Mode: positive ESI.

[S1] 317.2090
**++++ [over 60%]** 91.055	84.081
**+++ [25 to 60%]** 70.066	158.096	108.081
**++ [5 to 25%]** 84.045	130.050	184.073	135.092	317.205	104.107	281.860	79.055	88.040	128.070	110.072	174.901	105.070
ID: Tentative composition C15H29N2O5+. This scan alone may not settle the call. Confidence 0.76. It comes off at 180 s.
Chance of each structure for C15H28N2O5 [M+H]+: 9-[[(5S)-5-amino-5-carboxypentyl]amino]-9-oxononanoic acid, NC(CCCCNC(=O)CCCCCCCC(=O)O)C(=O)O: 25%; 9-[[(1S)-5-amino-1-carboxypentyl]amino]-9-oxononanoic acid, NCCCCC(NC(=O)CCCCCCCC(=O)O)C(=O)O (in silico): 6%; none of these: 69%
Peak assignments: 317.205 precursor; 158.096 C11H12N+; 135.092 C8H11N2+; 130.050 C5H8NO3+; 128.070 C6H10NO2+; 108.081 C7H10N+; 105.070 C8H9+; 104.107 C5H14NO+; 91.055 C7H7+; 88.040 C3H6NO2+; 84.081 C5H10N+; 84.045 C4H6NO+; 79.055 C6H7+; 70.066 C4H8N+

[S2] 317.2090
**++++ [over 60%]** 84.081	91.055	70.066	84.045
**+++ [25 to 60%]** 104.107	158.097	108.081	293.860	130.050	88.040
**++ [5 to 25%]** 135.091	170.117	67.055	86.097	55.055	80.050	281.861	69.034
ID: Fragments with one fitting formula: 130.050 C5H8NO3+, 108.081 C7H10N+, 104.107 C5H14NO+, 91.055 C7H7+, 88.040 C3H6NO2+, 86.097 C5H12N+, 84.081 C5H10N+, 84.045 C4H6NO+, 80.050 C5H6N+, 70.066 C4H8N+, 67.055 C5H7+, 55.055 C4H7+. Possible markers: 104.107 (choline), 91.055 (benzyl or tropylium), 84.081 (lysine or pipecolate immonium). No formula scored well. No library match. It comes off at 181 s.

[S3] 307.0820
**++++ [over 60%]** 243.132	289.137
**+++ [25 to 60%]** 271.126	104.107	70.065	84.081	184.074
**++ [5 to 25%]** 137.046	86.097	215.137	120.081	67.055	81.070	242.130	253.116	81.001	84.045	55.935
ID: Fragments with one fitting formula: 104.107 C5H14NO+, 86.097 C5H12N+, 84.081 C5H10N+, 84.045 C4H6NO+, 81.070 C6H9+, 70.065 C4H8N+, 67.055 C5H7+. Possible markers: 104.107 (choline), 84.081 (lysine or pipecolate immonium), 70.065 (proline immonium). No formula scored well. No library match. It comes off at 183 s.

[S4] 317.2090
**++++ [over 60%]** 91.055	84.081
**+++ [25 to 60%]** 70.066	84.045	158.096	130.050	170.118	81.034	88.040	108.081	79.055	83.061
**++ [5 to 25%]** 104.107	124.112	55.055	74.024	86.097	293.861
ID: Fragments with one fitting formula: 130.050 C5H8NO3+, 124.112 C8H14N+, 108.081 C7H10N+, 104.107 C5H14NO+, 91.055 C7H7+, 88.040 C3H6NO2+, 86.097 C5H12N+, 84.081 C5H10N+, 84.045 C4H6NO+, 83.061 C4H7N2+, 79.055 C6H7+, 74.024 C2H4NO2+, 70.066 C4H8N+, 55.055 C4H7+. Possible markers: 104.107 (choline), 91.055 (benzyl or tropylium), 84.081 (lysine or pipecolate immonium). No formula scored well. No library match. It comes off at 183 s.

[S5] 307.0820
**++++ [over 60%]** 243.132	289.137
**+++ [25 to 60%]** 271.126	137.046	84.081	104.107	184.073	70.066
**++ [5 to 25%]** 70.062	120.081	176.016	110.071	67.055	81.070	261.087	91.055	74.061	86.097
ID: Tentative composition C16H11N4O3+. This spectrum alone may not be enough to confirm it. It comes off at 184 s.

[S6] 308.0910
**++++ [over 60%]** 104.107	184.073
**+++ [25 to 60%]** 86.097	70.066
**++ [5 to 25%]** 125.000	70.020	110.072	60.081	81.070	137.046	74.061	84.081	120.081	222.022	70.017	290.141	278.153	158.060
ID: Fragments with one fitting formula: 104.107 C5H14NO+, 86.097 C5H12N+, 84.081 C5H10N+, 81.070 C6H9+, 74.061 C3H8NO+, 70.066 C4H8N+, 60.081 C3H10N+. Possible markers: 104.107 (choline), 70.066 (proline immonium). Formula candidates: C10H18N3O6S+ (89% of fragment height). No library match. It comes off at 184 s.

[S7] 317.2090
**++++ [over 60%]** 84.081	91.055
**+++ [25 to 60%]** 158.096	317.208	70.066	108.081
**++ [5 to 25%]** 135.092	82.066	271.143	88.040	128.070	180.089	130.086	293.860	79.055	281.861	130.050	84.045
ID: Fragments with one fitting formula: 130.050 C5H8NO3+, 108.081 C7H10N+, 91.055 C7H7+, 88.040 C3H6NO2+, 84.081 C5H10N+, 84.045 C4H6NO+, 82.066 C5H8N+, 79.055 C6H7+, 70.066 C4H8N+. Possible markers: 91.055 (benzyl or tropylium), 84.081 (lysine or pipecolate immonium), 70.066 (proline immonium). No formula scored well. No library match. It comes off at 184 s.

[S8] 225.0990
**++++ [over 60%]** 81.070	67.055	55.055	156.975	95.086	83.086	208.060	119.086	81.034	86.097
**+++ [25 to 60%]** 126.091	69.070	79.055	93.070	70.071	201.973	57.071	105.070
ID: Fragments with one fitting formula: 95.086 C7H11+, 93.070 C7H9+, 86.097 C5H12N+, 83.086 C6H11+, 81.070 C6H9+, 79.055 C6H7+, 69.070 C5H9+, 67.055 C5H7+, 57.071 C4H9+, 55.055 C4H7+. Formula candidates: C9H13N4O3+ (78% of fragment height). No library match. It comes off at 185 s.

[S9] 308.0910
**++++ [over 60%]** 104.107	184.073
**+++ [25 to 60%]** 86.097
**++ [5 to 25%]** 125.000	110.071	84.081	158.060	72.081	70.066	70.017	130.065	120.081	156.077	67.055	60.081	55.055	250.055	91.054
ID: Fragments with one fitting formula: 104.107 C5H14NO+, 86.097 C5H12N+, 84.081 C5H10N+, 72.081 C4H10N+, 70.066 C4H8N+, 67.055 C5H7+, 60.081 C3H10N+, 55.055 C4H7+. Possible markers: 104.107 (choline). Formula candidates: C10H18N3O6S+ (91% of fragment height). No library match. It comes off at 186 s.

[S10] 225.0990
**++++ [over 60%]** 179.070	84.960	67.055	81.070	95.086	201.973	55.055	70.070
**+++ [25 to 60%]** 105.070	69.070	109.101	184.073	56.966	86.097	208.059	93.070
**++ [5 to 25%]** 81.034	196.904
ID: Fragments with one fitting formula: 109.101 C8H13+, 105.070 C8H9+, 95.086 C7H11+, 93.070 C7H9+, 86.097 C5H12N+, 81.070 C6H9+, 69.070 C5H9+, 67.055 C5H7+, 55.055 C4H7+. No formula scored well. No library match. It comes off at 187 s.

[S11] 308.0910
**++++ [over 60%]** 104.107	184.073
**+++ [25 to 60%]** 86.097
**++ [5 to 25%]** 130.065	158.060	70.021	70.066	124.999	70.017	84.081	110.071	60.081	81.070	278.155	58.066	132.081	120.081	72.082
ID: Fragments with one fitting formula: 132.081 C9H10N+, 120.081 C8H10N+, 104.107 C5H14NO+, 86.097 C5H12N+, 84.081 C5H10N+, 72.082 C4H10N+, 70.066 C4H8N+, 60.081 C3H10N+, 58.066 C3H8N+. Possible markers: 104.107 (choline). Formula candidates: C10H18N3O6S+ (89% of fragment height). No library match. It comes off at 187 s.

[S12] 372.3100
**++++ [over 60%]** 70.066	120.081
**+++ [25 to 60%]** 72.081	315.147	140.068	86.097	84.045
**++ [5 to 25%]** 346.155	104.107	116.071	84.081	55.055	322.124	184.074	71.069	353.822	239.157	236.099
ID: Tentative composition C21H42NO4+. This scan alone may not settle the call. Confidence 0.72. It comes off at 188 s.
Peak assignments: 120.081 C8H10N+; 116.071 C5H10NO2+; 104.107 C5H14NO+; 86.097 C5H12N+; 84.081 C5H10N+; 84.045 C4H6NO+; 72.081 C4H10N+; 70.066 C4H8N+; 55.055 C4H7+

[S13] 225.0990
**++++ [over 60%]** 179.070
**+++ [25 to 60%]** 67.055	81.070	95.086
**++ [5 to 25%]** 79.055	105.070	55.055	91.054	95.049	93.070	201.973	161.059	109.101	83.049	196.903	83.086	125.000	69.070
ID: Probably not a sample metabolite as such: calcium adduct ion, CaC5H19N3O4+. Confidence 0.58. It comes off at 188 s.

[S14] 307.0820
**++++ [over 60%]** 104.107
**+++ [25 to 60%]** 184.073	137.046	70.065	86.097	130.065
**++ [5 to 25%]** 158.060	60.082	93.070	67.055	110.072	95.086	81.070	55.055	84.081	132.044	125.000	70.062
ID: Fragments with one fitting formula: 104.107 C5H14NO+, 95.086 C7H11+, 93.070 C7H9+, 86.097 C5H12N+, 84.081 C5H10N+, 81.070 C6H9+, 70.065 C4H8N+, 67.055 C5H7+, 60.082 C3H10N+, 55.055 C4H7+. Possible markers: 104.107 (choline), 70.065 (proline immonium). No formula scored well. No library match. It comes off at 189 s.

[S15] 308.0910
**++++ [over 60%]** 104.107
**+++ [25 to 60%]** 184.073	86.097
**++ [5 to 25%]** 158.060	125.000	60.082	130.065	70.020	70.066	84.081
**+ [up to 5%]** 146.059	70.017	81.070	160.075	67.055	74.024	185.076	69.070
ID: Fragments with one fitting formula: 104.107 C5H14NO+, 86.097 C5H12N+, 84.081 C5H10N+, 70.066 C4H8N+, 60.082 C3H10N+. Possible markers: 104.107 (choline). Formula candidates: C10H18N3O6S+ (96% of fragment height). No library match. It comes off at 189 s.

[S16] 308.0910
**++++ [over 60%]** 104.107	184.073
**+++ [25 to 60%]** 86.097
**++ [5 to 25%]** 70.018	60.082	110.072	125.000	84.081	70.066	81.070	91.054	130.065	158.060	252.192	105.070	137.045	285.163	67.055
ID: Fragments with one fitting formula: 105.070 C8H9+, 104.107 C5H14NO+, 91.054 C7H7+, 86.097 C5H12N+, 84.081 C5H10N+, 81.070 C6H9+, 70.066 C4H8N+, 67.055 C5H7+, 60.082 C3H10N+. Possible markers: 104.107 (choline). No formula scored well. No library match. It comes off at 190 s.

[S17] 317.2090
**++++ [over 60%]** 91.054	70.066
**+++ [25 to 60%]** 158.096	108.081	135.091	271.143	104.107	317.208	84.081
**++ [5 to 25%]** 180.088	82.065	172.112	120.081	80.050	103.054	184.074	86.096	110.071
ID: Fragments with one fitting formula: 104.107 C5H14NO+, 91.054 C7H7+, 86.096 C5H12N+, 84.081 C5H10N+, 82.065 C5H8N+, 80.050 C5H6N+, 70.066 C4H8N+. Possible markers: 104.107 (choline), 91.054 (benzyl or tropylium), 84.081 (lysine or pipecolate immonium). No formula scored well. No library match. It comes off at 190 s.

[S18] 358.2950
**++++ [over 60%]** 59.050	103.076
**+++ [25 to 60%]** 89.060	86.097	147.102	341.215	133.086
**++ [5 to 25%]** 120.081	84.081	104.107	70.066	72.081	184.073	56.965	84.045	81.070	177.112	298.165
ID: Tentative composition C20H40NO4+. Confidence 0.76. It comes off at 190 s.
Peak assignments: 147.102 C7H15O3+; 120.081 C8H10N+; 104.107 C5H14NO+; 103.076 C5H11O2+; 86.097 C5H12N+; 84.081 C5H10N+; 84.045 C4H6NO+; 81.070 C6H9+; 72.081 C4H10N+; 70.066 C4H8N+; 59.050 C3H7O+

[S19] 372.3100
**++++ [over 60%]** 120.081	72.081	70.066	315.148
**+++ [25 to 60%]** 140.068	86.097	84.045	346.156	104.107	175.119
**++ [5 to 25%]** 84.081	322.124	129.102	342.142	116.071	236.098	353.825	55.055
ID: Tentative composition C21H42NO4+. This scan alone may not settle the call. Confidence 0.71. It comes off at 190 s.
Peak assignments: 120.081 C8H10N+; 116.071 C5H10NO2+; 104.107 C5H14NO+; 86.097 C5H12N+; 84.081 C5H10N+; 84.045 C4H6NO+; 72.081 C4H10N+; 70.066 C4H8N+; 55.055 C4H7+

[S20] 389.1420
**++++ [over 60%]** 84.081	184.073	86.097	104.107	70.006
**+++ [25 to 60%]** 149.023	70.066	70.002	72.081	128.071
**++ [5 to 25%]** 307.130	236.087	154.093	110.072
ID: Fragments with one fitting formula: 104.107 C5H14NO+, 86.097 C5H12N+, 84.081 C5H10N+, 72.081 C4H10N+, 70.066 C4H8N+. Possible markers: 104.107 (choline), 84.081 (lysine or pipecolate immonium), 70.066 (proline immonium). No formula scored well. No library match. It comes off at 191 s.

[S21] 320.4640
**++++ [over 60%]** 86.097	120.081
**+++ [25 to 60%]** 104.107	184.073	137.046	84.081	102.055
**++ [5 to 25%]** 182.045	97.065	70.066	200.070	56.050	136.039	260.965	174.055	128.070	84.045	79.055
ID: Fragments with one fitting formula: 104.107 C5H14NO+, 102.055 C4H8NO2+, 86.097 C5H12N+, 84.081 C5H10N+, 84.045 C4H6NO+, 79.055 C6H7+, 70.066 C4H8N+, 56.050 C3H6N+. Possible markers: 104.107 (choline), 84.081 (lysine or pipecolate immonium), 84.045 (glutamate or glutamine fragment). No formula scored well. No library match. It comes off at 191 s.

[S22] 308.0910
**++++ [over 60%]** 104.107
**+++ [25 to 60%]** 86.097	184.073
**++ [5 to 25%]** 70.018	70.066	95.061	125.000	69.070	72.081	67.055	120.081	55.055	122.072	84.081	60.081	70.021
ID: Fragments with one fitting formula: 120.081 C8H10N+, 104.107 C5H14NO+, 95.061 C5H7N2+, 86.097 C5H12N+, 84.081 C5H10N+, 72.081 C4H10N+, 70.066 C4H8N+, 69.070 C5H9+, 67.055 C5H7+, 60.081 C3H10N+, 55.055 C4H7+. Possible markers: 104.107 (choline). Formula candidates: C10H18N3O6S+ (89% of fragment height). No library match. It comes off at 192 s.

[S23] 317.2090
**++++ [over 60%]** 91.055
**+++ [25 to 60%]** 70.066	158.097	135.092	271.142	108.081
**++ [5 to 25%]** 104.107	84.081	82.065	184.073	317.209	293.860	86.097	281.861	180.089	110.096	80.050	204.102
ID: Fragments with one fitting formula: 108.081 C7H10N+, 104.107 C5H14NO+, 91.055 C7H7+, 86.097 C5H12N+, 84.081 C5H10N+, 82.065 C5H8N+, 80.050 C5H6N+, 70.066 C4H8N+. Possible markers: 104.107 (choline), 91.055 (benzyl or tropylium), 84.081 (lysine or pipecolate immonium). No formula scored well. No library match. It comes off at 192 s.

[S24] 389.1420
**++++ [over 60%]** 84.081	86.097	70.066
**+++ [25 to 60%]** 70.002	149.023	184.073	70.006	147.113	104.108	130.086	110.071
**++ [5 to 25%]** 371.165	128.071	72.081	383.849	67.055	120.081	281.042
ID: Fragments with one fitting formula: 147.113 C6H15N2O2+, 120.081 C8H10N+, 104.108 C5H14NO+, 86.097 C5H12N+, 84.081 C5H10N+, 72.081 C4H10N+, 70.066 C4H8N+, 67.055 C5H7+. Possible markers: 120.081 (phenylalanine immonium), 104.108 (choline), 84.081 (lysine or pipecolate immonium). No formula scored well. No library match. It comes off at 192 s.

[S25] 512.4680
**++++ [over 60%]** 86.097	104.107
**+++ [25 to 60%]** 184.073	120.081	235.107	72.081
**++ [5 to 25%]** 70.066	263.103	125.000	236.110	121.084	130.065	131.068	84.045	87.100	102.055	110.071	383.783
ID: Fragments with one fitting formula: 104.107 C5H14NO+, 102.055 C4H8NO2+, 86.097 C5H12N+, 84.045 C4H6NO+, 72.081 C4H10N+, 70.066 C4H8N+. Possible markers: 104.107 (choline), 70.066 (proline immonium). No formula scored well. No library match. It comes off at 192 s.

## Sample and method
Organism: Papio
Instrument: Q Exactive
Preparation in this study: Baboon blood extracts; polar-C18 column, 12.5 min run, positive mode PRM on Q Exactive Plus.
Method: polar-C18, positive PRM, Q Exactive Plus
Material: blood
Project: Massive UTEP BB Pos PRM 04192019
Accession: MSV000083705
